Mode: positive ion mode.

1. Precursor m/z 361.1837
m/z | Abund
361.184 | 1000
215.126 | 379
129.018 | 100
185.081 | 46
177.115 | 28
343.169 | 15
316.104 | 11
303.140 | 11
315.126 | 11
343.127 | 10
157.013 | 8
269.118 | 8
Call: Small ions: 129.018 C5H5O4+. Retention 256 s.

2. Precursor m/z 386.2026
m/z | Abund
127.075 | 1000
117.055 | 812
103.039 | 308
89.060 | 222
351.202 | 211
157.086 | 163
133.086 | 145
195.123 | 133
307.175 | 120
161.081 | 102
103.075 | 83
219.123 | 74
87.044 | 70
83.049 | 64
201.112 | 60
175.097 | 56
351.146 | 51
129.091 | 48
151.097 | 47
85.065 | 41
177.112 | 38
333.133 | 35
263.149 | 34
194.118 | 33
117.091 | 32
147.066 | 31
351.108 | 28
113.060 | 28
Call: Small ions: 161.081 C7H13O4+, 157.086 C8H13O3+, 133.086 C6H13O3+, 127.075 C7H11O2+, 117.055 C5H9O3+, 103.075 C5H11O2+, 103.039 C4H7O3+, 89.060 C4H9O2+, 87.044 C4H7O2+, 83.049 C5H7O+. Retention 257 s.

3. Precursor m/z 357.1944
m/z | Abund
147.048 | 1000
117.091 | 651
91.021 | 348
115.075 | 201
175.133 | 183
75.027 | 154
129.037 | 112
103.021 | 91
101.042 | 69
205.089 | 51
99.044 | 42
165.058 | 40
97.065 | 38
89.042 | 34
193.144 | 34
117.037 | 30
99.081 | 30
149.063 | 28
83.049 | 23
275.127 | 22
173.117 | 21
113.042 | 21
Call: Small ions: 117.091 C6H13O2+, 115.075 C6H11O2+. Retention 257 s.

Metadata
Source given for the study: environmental samples
Acquired on: Q Exactive
Preparation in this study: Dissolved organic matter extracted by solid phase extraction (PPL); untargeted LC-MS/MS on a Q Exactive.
Sample metadata: extract: solid phase extraction PPL; setting: coral reef incubation experiment; material: coral reef dissolved organic matter (PPL extract)
Title: Coral reef DOM - REACTOME Hawaii 2017
MassIVE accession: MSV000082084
